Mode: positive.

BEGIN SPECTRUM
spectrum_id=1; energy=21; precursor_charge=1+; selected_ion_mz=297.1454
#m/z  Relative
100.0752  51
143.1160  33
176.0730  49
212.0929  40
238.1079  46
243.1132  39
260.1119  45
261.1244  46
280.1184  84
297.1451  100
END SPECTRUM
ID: Neutral losses: NH3 to 280.1184, 2 H2O to 261.1244, 3 H2O to 243.1132. RT 729 s.

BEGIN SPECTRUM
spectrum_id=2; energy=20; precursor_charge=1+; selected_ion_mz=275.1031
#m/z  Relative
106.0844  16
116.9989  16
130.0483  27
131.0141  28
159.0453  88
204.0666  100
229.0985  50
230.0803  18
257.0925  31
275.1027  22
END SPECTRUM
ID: Neutral losses: H2O to 257.0925, CH3NO to 230.0803. Small ions: 130.0483 C5H8NO3+. RT 729 s.

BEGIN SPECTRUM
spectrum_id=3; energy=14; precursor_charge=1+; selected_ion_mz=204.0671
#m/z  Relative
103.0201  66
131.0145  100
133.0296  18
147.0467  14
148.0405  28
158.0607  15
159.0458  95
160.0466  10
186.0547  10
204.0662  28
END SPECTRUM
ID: Ranked ion formulas (unconfirmed): C8H14NO3S+, score 0.67. Assuming C8H14NO3S+: main product ions: 159.0458 C7H11O2S+, 148.0405 C5H10NO2S+, 147.0467 C6H11O2S+, 133.0296 C5H9O2S+, 131.0145 C5H7O2S+, 103.0201 C4H7OS+. Neutral losses: CH3NO to 159.0458, CH2O2 to 158.0607. RT 729 s.

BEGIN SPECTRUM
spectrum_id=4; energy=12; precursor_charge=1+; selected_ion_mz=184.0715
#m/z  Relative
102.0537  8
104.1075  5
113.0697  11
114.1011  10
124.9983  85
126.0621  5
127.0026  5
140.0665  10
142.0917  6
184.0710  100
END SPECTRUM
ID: Ion formula C5H15NO4P+; adduct and structure open. This scan alone may not settle the call. Confidence 0.98. RT 736 s.
Peaks: 184.0710: C5H15NO4P+ precursor | 124.9983: C2H6O4P+ loss of C3H9N

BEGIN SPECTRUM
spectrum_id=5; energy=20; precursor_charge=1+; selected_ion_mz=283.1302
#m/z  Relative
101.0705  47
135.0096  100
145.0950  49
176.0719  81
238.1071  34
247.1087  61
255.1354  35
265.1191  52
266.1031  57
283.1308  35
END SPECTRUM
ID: Ion C10H23N2O5S+, likely [M+H]+ of C10H22N2O5S; structure open. Confidence 0.74. RT 729 s.
Peaks: 283.1308: C10H23N2O5S+ precursor | 266.1031: C10H20NO5S+ loss of NH3 | 265.1191: C10H21N2O4S+ loss of H2O | 255.1354: C9H23N2O4S+ loss of CO | 247.1087: C10H19N2O3S+ loss of 2 H2O | 176.0719: C7H14NO2S+ | 145.0950: C6H13N2O2+ | 135.0096: C4H7O3S+ | 101.0705: C4H9N2O+

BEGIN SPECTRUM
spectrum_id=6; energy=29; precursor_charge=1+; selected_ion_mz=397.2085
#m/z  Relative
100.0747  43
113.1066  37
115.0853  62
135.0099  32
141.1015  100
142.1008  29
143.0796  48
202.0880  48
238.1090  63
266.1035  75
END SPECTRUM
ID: Small ions: 143.0796 C6H11N2O2+, 115.0853 C5H11N2O+, 113.1066 C6H13N2+, 100.0747 C5H10NO+. RT 734 s.

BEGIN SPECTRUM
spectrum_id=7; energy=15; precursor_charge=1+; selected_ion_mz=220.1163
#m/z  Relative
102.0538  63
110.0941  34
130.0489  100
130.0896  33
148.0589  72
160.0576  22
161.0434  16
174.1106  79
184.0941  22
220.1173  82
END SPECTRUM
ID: Neutral losses: 2 H2O to 184.0941, CH2O2 to 174.1106, C3H9N to 161.0434. Small ions: 174.1106 C8H16NO3+, 148.0589 C5H10NO4+, 130.0489 C5H8NO3+, 102.0538 C4H8NO2+. RT 729 s.

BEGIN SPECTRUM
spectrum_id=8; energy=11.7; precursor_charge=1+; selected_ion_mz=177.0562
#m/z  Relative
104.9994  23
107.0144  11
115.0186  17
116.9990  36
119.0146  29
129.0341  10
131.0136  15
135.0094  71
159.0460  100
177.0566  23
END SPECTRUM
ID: Likely aluminium adduct ion: AlC5H12NO4+. Confidence 0.73. RT 732 s.

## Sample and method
Organism or sample type: Homo sapiens
Acquired on: Agilent 6550 QTOF
Sample metadata: clinical group: unexplained infertility; material: follicular fluid; method: HILIC positive mode; sample source: Follicular fluid; fertility status: UI
Data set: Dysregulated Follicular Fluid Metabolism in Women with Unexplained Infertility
